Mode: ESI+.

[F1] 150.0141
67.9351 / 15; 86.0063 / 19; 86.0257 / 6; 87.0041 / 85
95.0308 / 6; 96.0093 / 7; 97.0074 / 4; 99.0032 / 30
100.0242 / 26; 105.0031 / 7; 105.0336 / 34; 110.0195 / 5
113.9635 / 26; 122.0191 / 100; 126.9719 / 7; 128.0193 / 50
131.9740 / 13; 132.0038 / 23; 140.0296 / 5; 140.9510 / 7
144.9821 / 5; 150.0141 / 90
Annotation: Reads as magnesium adduct ion (MgC4H7O3Na+). (p = 0.51). Observed at 4.3 min.

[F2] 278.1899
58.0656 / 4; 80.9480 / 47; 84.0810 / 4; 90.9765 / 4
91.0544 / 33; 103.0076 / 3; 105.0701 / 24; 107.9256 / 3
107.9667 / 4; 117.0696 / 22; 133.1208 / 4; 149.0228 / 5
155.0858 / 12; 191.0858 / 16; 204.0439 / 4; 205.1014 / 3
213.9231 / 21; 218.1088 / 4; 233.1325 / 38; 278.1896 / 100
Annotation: Ion formula C20H24N+; adduct and structure open. Likely class: Dibenzocycloheptenes. (p = 1.00). Observed at 4.4 min.
Fragment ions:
  278.1896 = C20H24N+ (precursor)
  233.1325 = C18H17+
  205.1014 = C16H13+
  191.0858 = C15H11+
  155.0858 = C12H11+
  117.0696 = C9H9+
  105.0701 = C8H9+
  91.0544 = C7H7+
  84.0810 = C5H10N+
  58.0656 = C3H8N+

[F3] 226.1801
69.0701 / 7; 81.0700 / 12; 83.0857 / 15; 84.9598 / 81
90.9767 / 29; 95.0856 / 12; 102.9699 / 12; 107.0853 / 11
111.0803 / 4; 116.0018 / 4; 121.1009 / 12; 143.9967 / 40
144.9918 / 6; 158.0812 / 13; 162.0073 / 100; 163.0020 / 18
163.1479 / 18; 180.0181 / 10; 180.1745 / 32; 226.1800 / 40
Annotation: Ion formula probably C13H24NO2+. Some main peaks are unassigned, so the spectrum may be mixed. Observed at 4.4 min.

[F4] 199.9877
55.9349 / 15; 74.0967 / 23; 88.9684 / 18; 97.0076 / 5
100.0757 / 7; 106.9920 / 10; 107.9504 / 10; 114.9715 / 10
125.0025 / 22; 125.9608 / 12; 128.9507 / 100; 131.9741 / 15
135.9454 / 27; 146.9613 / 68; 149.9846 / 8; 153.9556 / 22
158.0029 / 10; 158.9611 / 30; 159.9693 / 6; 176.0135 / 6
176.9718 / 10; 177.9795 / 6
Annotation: Reads as inorganic or metal-containing ion. (p = 0.80). Observed at 4.4 min.

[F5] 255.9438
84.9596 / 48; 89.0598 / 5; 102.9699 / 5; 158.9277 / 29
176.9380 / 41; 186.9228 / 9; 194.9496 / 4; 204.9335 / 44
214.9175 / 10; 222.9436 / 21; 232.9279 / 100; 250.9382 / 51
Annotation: Reads as inorganic or metal-containing ion. (p = 0.80). Observed at 4.4 min.

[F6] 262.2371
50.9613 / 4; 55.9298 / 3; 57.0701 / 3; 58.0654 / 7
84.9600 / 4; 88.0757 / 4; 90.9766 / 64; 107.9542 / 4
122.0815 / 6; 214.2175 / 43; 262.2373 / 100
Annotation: Ion formula probably C14H32NO3+. Another ion of the same compound would help confirm this. Observed at 4.4 min.

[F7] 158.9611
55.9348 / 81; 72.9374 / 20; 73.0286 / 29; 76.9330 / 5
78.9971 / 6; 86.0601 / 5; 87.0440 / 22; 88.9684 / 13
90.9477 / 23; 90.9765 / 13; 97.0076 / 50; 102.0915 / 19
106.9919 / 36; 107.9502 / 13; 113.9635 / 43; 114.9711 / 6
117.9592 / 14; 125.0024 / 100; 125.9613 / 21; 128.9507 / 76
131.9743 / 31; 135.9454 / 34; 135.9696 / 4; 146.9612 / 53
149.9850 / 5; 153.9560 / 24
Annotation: Reads as inorganic or metal-containing ion. (p = 0.80). Observed at 4.4 min.

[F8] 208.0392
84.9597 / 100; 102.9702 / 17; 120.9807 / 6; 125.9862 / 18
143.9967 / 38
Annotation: Reads as calcium adduct ion (CaC7H10N3O2+). (p = 0.80). Observed at 4.4 min.

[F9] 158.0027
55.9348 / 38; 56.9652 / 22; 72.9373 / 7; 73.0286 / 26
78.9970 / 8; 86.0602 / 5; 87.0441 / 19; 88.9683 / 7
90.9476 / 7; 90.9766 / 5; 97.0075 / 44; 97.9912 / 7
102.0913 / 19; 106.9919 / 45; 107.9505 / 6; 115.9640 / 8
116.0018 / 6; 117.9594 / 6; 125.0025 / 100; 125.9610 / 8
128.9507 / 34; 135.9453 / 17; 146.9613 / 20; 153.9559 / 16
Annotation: Unknown. Observed at 4.4 min.

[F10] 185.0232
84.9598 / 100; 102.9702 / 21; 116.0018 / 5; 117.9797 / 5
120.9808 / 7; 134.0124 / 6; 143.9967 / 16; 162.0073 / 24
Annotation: Reads as calcium adduct ion (CaC5H9N2O3+). (p = 0.93). Observed at 4.4 min.

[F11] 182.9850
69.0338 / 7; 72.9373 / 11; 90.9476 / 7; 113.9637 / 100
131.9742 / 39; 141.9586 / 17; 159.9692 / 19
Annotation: Reads as inorganic or metal-containing ion. (p = 0.80). Observed at 4.4 min.

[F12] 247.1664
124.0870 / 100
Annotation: Ion formula probably C12H19N6+. (p = 0.59). Observed at 4.5 min.
Fragment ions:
  124.0870 = C6H10N3+

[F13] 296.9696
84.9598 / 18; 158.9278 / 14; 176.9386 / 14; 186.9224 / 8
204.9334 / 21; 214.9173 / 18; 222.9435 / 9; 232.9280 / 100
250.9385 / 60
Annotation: Reads as inorganic or metal-containing ion. (p = 0.80). Observed at 4.5 min.

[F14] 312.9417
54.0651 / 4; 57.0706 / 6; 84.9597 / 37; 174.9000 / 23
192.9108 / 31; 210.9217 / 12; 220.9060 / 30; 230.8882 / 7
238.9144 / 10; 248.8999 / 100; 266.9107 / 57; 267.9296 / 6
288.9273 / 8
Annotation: Reads as inorganic or metal-containing ion. (p = 0.80). Observed at 4.5 min.

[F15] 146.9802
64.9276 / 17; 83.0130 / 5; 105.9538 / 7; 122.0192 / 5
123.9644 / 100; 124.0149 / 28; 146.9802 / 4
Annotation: Reads as inorganic or metal-containing ion. This scan alone may not settle the call. (p = 0.78). Observed at 4.5 min.

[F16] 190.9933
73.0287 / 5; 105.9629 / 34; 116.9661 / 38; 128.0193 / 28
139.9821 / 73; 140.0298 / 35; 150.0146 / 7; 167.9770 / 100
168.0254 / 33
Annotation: Reads as inorganic or metal-containing ion. (p = 0.80). Observed at 4.5 min.

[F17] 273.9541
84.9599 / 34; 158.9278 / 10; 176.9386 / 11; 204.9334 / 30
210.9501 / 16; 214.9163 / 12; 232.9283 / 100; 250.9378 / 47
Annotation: Reads as inorganic or metal-containing ion. (p = 0.80). Observed at 4.5 min.

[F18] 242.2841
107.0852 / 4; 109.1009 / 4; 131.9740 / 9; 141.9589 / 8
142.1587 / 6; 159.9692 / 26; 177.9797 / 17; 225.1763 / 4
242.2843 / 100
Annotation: Ion formula probably C16H36N+. Observed at 4.5 min.

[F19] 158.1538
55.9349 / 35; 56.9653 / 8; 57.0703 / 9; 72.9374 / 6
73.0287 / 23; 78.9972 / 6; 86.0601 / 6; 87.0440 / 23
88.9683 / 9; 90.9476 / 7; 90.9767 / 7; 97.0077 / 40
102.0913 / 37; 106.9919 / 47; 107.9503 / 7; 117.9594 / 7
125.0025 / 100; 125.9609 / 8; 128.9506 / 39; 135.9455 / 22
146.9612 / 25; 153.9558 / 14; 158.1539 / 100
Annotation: Ion formula probably C9H20NO+. Some main peaks are unassigned, so the spectrum may be mixed. Observed at 4.5 min.

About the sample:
Acquired on: Q Exactive
This injection: run type: blank
Data set: SEED - Fpr1
Repository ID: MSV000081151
